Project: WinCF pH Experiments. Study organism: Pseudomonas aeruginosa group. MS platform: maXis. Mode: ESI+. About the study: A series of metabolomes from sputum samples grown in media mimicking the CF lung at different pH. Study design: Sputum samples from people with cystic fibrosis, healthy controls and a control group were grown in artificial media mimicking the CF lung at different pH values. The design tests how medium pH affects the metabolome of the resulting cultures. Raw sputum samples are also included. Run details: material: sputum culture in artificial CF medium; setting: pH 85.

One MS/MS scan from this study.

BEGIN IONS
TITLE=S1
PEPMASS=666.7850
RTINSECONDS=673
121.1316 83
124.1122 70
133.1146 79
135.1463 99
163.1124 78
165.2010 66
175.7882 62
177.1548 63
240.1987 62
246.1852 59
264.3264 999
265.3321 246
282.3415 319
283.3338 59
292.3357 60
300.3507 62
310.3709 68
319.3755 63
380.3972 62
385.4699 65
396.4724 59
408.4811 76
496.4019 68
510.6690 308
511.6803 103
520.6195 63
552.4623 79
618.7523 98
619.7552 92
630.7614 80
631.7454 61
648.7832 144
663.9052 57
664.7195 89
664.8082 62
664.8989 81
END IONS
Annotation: Low-mass fragments fit 163.1124 C11H15O+, 124.1122 C8H14N+. No formula scored well. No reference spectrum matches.
